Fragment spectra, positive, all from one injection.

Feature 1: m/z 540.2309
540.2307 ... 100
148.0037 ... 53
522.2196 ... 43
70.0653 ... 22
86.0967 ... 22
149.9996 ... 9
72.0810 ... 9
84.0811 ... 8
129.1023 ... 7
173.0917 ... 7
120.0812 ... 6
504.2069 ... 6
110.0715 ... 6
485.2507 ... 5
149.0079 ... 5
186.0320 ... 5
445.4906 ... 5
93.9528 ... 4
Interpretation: Neutral losses: H2O to 522.2196. Tentative formulas, best first: C26H35N3NaO8+ 0.52. The first would be C26H35N3O8 as [M+Na]+. Under C26H35N3NaO8+: peaks explained: 522.2196 C26H33N3NaO7+, 173.0917 C7H13N2O3+, 129.1023 C6H13N2O+, 120.0812 C8H10N+, 110.0715 C5H8N3+, 86.0967 C5H12N+, 84.0811 C5H10N+, 72.0810 C4H10N+, 70.0653 C4H8N+. Retention 3.4 min.

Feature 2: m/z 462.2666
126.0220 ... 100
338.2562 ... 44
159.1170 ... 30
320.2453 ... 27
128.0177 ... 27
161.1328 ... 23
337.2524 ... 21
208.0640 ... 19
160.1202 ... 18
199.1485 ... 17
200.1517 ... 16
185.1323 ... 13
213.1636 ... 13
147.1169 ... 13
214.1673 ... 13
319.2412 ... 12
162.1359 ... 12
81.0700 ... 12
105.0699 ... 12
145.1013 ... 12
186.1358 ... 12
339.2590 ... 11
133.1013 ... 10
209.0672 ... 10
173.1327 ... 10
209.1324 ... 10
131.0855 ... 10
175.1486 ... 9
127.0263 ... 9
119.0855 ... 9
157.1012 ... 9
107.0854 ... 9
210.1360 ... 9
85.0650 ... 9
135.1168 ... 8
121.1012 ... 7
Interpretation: Tentative composition C26H40NO4S+. Possibly formed in the source. (p = 0.78). Retention 3.7 min.
Peaks: 81.0700 C6H9+ | 85.0650 C5H9O+ | 105.0699 C8H9+ | 107.0854 C8H11+ | 119.0855 C9H11+ | 121.1012 C9H13+ | 126.0220 C2H8NO3S+ | 131.0855 C10H11+ | 133.1013 C10H13+ | 135.1168 C10H15+ | 145.1013 C11H13+ | 147.1169 C11H15+ | 157.1012 C12H13+ | 159.1170 C12H15+ | 161.1328 C12H17+ | 173.1327 C13H17+ | 175.1486 C13H19+ | 185.1323 C14H17+ | 199.1485 C15H19+ | 208.0640 C7H14NO4S+ | 209.1324 C16H17+ | 213.1636 C16H21+ | 319.2412 C24H31+ (loss of C2H9NO4S) | 337.2524 C24H33O+ (loss of C2H7NO3S)

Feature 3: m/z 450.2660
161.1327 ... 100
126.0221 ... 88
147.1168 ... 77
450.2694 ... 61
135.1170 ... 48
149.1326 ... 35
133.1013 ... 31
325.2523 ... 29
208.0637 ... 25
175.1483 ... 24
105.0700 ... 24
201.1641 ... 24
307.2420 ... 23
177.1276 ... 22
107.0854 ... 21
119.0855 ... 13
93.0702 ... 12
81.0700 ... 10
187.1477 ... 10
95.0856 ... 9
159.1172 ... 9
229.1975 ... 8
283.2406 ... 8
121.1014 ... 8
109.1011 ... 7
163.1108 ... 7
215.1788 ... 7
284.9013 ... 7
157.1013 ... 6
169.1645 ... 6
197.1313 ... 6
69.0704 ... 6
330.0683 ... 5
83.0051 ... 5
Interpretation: [M+H-2H2O]+ of C25H43NO6S; a weak lead is CC(CC(=O)NCCS(=O)(=O)O)C1CCC2C3C(O)CC4CC(O)CCC4(C)C3CCC12C or something close to it. Likely class: Steroids and steroid derivatives. (p = 0.67). Retention 3.6 min.
Peaks: 69.0704 C5H9+ | 81.0700 C6H9+ | 93.0702 C7H9+ | 95.0856 C7H11+ | 105.0700 C8H9+ | 107.0854 C8H11+ | 109.1011 C8H13+ | 119.0855 C9H11+ | 121.1014 C9H13+ | 126.0221 C2H8NO3S+ | 133.1013 C10H13+ | 135.1170 C10H15+ | 147.1168 C11H15+ | 149.1326 C11H17+ | 157.1013 C12H13+ | 159.1172 C12H15+ | 161.1327 C12H17+ | 175.1483 C13H19+ | 177.1276 C12H17O+ | 187.1477 C14H19+ | 201.1641 C15H21+ | 208.0637 C7H14NO4S+ | 215.1788 C16H23+ | 307.2420 C23H31+ (loss of C2H9NO4S) | 325.2523 C23H33O+ (loss of C2H7NO3S) | 450.2694 precursor

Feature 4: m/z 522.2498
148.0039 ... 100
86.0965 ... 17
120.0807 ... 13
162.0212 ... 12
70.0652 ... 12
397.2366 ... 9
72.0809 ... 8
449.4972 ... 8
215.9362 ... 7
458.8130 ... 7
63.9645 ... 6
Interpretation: Tentative composition C25H41NNaO7S+. Another ion of the same compound would help confirm this. (p = 0.85). Retention 3.5 min.
Peaks: 70.0652 C4H8N+ | 72.0809 C4H10N+ | 86.0965 C5H12N+ | 120.0807 C8H10N+ | 162.0212 C5H8NO3S+ | 397.2366 C23H34NaO4+ (loss of C2H7NO3S)

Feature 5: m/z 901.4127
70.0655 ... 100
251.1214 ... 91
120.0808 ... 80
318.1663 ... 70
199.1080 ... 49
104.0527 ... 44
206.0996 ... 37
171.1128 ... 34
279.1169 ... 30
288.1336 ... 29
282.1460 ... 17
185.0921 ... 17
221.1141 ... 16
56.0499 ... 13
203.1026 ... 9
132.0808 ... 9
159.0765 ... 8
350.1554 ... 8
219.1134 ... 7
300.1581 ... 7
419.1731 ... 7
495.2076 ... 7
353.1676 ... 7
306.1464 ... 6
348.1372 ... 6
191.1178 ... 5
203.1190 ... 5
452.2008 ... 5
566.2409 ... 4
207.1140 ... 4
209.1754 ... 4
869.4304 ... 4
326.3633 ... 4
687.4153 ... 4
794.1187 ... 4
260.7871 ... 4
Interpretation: Tentative composition C42H61N8O12S+. (p = 0.69). Retention 3.3 min.
Possible structures for C42H60N8O12S [M+H]+ (probability): CSCCC(N)C(=O)NC(Cc1ccccc1)C(=O)NC(C)C(=O)NC(CO)C(=O)NC(Cc1ccccc1)C(=O)N1CCCC1C(=O)NC(C(=O)NC(C(=O)O)C(C)O)C(C)O (in silico), p=0.12 | none of these, p=0.88
Peaks: 56.0499 C3H6N+ | 70.0655 C4H8N+ | 104.0527 C4H10NS+ | 120.0808 C8H10N+ | 132.0808 C9H10N+ | 159.0765 C6H11N2O3+ | 171.1128 C8H15N2O2+ | 191.1178 C11H15N2O+ | 203.1026 C8H15N2O4+ | 203.1190 C12H15N2O+ | 209.1754 C11H21N4+

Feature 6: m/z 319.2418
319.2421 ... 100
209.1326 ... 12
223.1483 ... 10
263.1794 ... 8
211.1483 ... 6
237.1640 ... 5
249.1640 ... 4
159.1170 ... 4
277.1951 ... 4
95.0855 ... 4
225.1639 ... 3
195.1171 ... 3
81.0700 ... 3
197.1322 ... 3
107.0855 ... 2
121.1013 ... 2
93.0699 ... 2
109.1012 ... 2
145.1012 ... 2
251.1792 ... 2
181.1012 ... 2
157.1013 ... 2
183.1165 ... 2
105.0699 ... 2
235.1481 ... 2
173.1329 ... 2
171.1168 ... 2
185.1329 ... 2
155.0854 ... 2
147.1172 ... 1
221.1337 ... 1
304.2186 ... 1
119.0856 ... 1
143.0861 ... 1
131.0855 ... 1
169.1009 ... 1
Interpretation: Tentative composition C24H31+. (p = 0.77). Retention 3.7 min.
Peaks: 81.0700 C6H9+ | 93.0699 C7H9+ | 95.0855 C7H11+ | 105.0699 C8H9+ | 107.0855 C8H11+ | 109.1012 C8H13+ | 119.0856 C9H11+ | 121.1013 C9H13+ (loss of C15H18) | 131.0855 C10H11+ (loss of C14H20) | 143.0861 C11H11+ (loss of C13H20) | 145.1012 C11H13+ (loss of C13H18) | 147.1172 C11H15+ (loss of C13H16) | 155.0854 C12H11+ (loss of C12H20) | 157.1013 C12H13+ (loss of C12H18) | 159.1170 C12H15+ (loss of C12H16) | 169.1009 C13H13+ (loss of C11H18) | 171.1168 C13H15+ (loss of C11H16) | 173.1329 C13H17+ (loss of C11H14) | 181.1012 C14H13+ (loss of C10H18) | 183.1165 C14H15+ (loss of C10H16) | 185.1329 C14H17+ (loss of C10H14) | 195.1171 C15H15+ (loss of C9H16) | 197.1322 C15H17+ (loss of C9H14) | 209.1326 C16H17+ (loss of C8H14) | 211.1483 C16H19+ (loss of C8H12) | 221.1337 C17H17+ (loss of C7H14) | 223.1483 C17H19+ (loss of C7H12) | 225.1639 C17H21+ (loss of C7H10) | 235.1481 C18H19+ (loss of C6H12) | 237.1640 C18H21+ (loss of C6H10) | 249.1640 C19H21+ (loss of C5H10) | 251.1792 C19H23+ (loss of C5H8) | 263.1794 C20H23+ (loss of C4H8) | 277.1951 C21H25+ (loss of C3H6) | 304.2186 C23H28+• | 319.2421 precursor

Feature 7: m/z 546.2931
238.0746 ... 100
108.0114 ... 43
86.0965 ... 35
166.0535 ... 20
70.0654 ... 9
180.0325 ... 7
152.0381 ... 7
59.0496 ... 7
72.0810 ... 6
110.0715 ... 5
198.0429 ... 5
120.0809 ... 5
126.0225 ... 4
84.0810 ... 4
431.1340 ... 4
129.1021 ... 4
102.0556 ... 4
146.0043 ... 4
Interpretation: Small ions: 120.0809 C8H10N+, 110.0715 C5H8N3+, 86.0965 C5H12N+, 72.0810 C4H10N+, 70.0654 C4H8N+, 59.0496 C3H7O+. Often a marker: 86.0965 (leucine or isoleucine immonium); isomers are possible. Retention 3.5 min.

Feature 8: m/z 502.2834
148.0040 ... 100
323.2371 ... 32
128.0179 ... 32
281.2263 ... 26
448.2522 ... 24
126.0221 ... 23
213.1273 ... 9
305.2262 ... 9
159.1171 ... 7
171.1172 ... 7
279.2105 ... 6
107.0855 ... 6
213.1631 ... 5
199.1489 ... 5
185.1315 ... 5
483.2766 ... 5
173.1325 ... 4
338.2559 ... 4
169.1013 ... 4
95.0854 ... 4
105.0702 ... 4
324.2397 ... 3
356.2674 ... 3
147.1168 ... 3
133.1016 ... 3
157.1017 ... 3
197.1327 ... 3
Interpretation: Neutral losses: 3 H2O to 448.2522. Small ions: 171.1172 C13H15+, 159.1171 C12H15+, 107.0855 C8H11+. Retention 3.7 min.

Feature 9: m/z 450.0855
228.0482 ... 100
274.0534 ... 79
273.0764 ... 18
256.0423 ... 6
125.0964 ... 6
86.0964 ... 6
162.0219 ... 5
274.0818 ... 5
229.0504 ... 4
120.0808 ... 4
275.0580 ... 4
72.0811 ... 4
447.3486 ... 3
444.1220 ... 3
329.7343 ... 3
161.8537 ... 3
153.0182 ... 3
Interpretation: Neutral losses: C6H8O6 to 274.0534. Tentative formulas, best first: C20H20NO9S+ 0.86. Under C20H20NO9S+: assigned ions: 274.0534 C14H12NO3S+, 273.0764 C15H13O5+, 256.0423 C14H10NO2S+, 228.0482 C13H10NOS+, 162.0219 C5H8NO3S+, 125.0964 C8H13O+. Retention 3.2 min.

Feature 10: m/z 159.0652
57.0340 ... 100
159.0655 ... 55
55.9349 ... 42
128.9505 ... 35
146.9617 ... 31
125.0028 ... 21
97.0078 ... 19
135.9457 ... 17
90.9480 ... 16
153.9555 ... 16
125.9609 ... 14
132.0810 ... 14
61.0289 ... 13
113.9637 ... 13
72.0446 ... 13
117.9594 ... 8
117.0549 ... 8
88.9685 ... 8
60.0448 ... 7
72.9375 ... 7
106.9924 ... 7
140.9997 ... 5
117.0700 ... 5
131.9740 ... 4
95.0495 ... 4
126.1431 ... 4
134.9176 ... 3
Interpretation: Tentative composition C7H11O4+. Retention 3.2 min.

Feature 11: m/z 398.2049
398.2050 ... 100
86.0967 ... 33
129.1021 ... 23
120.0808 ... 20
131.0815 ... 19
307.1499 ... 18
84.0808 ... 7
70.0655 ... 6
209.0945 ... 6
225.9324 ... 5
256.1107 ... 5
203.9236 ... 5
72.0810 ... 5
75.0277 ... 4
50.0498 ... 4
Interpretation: Small ions: 131.0815 C5H11N2O2+, 129.1021 C6H13N2O+, 120.0808 C8H10N+, 86.0967 C5H12N+, 84.0808 C5H10N+, 72.0810 C4H10N+, 70.0655 C4H8N+. Often a marker: 120.0808 (phenylalanine immonium), 86.0967 (leucine or isoleucine immonium), 84.0808 (lysine or pipecolate immonium); isomers are possible. Tentative formulas, best first: C20H29N3NaO4+ 0.10. Retention 3.3 min.

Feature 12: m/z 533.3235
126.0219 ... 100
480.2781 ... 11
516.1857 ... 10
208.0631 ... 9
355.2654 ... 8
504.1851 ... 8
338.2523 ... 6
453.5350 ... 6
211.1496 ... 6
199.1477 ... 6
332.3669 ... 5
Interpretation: [M+NH4]+ of C26H45NO7S; a weak lead is taurohyocholic acid, CC(CCC(=O)NCCS(=O)(=O)O)C1CCC2C3C(O)C(O)C4CC(O)CCC4(C)C3CCC12C or something close to it. A better scan would help confirm this. (p = 0.61). Retention 3.7 min.
Possible structures for C26H45NO7S [M+NH4]+ (probability): taurohyocholic acid, CC(CCC(=O)NCCS(=O)(=O)O)C1CCC2C3C(O)C(O)C4CC(O)CCC4(C)C3CCC12C, p=0.12 | CC(CCC(=O)NCCS(=O)(=O)O)C1CCC2C3(O)CCC4CC(O)CCC4(C)C3CC(O)C12C, p=0.06 | none of these, p=0.82
Peaks: 126.0219 C2H8NO3S+ | 199.1477 C15H19+ | 338.2523 C20H36NOS+ (loss of C6H13NO6) | 355.2654 C21H39O2S+ (loss of C5H10N2O5) | 480.2781 C26H42NO5S+ (loss of 2 H2O + NH3)

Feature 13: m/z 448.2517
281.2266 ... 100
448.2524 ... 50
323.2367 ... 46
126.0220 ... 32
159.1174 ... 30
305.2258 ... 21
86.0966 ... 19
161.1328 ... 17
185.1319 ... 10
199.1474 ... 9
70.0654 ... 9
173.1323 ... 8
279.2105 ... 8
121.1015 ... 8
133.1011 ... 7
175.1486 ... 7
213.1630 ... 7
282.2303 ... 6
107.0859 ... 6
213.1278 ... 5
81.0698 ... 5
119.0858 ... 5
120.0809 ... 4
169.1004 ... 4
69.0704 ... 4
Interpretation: C25H38NO4S+; most likely C25H41NO6S as [M+H-2H2O]+. No structure assigned. (p = 0.89). Retention 3.4 min.
Peaks: 70.0654 C4H8N+ | 81.0698 C6H9+ | 86.0966 C5H12N+ | 107.0859 C8H11+ | 119.0858 C9H11+ | 120.0809 C8H10N+ | 121.1015 C9H13+ | 126.0220 C2H8NO3S+ | 133.1011 C10H13+ | 159.1174 C12H15+ | 161.1328 C12H17+ | 169.1004 C13H13+ | 173.1323 C13H17+ | 175.1486 C13H19+ | 185.1319 C14H17+ | 199.1474 C15H19+ | 213.1278 C15H17O+ | 279.2105 C21H27+ (loss of C4H11NO4S) | 281.2266 C21H29+ (loss of C4H9NO4S) | 305.2258 C23H29+ (loss of C2H9NO4S) | 323.2367 C23H31O+ (loss of C2H7NO3S) | 448.2524 precursor

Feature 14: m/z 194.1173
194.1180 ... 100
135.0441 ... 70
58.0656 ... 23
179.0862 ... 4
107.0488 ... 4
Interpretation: Tentatively (4-carboxyphenyl)methyl-trimethylazanium, C[N+](C)(C)Cc1ccc(C(=O)O)cc1 (C11H16NO2, [M]+). (p = 0.58). Retention 3.6 min.
Possible structures for C11H16NO2 [M]+ (probability): (4-carboxyphenyl)methyl-trimethylazanium, C[N+](C)(C)Cc1ccc(C(=O)O)cc1, p=0.58 | (3-carboxyphenyl)methyl-trimethylazanium, C[N+](C)(C)Cc1cccc(C(=O)O)c1, p=0.06 | none of these, p=0.36
Peaks: 58.0656 C3H8N+ (loss of C8H8O2) | 107.0488 C7H7O+ (loss of C4H9NO) | 135.0441 C8H7O2+ (loss of C3H9N) | 194.1180 precursor

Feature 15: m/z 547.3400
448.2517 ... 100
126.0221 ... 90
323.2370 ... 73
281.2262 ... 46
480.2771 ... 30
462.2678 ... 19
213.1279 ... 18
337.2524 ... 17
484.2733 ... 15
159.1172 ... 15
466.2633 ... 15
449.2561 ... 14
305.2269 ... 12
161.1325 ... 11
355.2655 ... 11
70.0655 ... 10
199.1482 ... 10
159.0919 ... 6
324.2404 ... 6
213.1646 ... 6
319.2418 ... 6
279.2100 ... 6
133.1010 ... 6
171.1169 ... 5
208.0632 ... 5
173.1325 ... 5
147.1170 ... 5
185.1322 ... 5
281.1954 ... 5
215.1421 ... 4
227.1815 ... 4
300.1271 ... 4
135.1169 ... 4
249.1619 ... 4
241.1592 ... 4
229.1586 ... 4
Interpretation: Small ions: 173.1325 C13H17+, 171.1169 C13H15+, 161.1325 C12H17+, 159.1172 C12H15+, 159.0919 C10H11N2+, 133.1010 C10H13+, 70.0655 C4H8N+. Tentative formulas, best first: C27H51N2O7S+ 0.19. Retention 3.7 min.

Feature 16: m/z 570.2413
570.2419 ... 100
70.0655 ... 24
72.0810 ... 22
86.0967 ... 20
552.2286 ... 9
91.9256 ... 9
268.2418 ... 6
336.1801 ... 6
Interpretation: Small ions: 86.0967 C5H12N+, 72.0810 C4H10N+, 70.0655 C4H8N+. Often a marker: 86.0967 (leucine or isoleucine immonium), 70.0655 (proline immonium); isomers are possible. Retention 3.4 min.

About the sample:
Organism or sample type: Mus musculus
Acquired on: Q Exactive
Sample metadata: extract: methanol-water (1:1); method: reverse phase C18, positive ESI, Q Exactive; material: gallbladder
Dataset: ABX 3D Mouse Plates 1-16
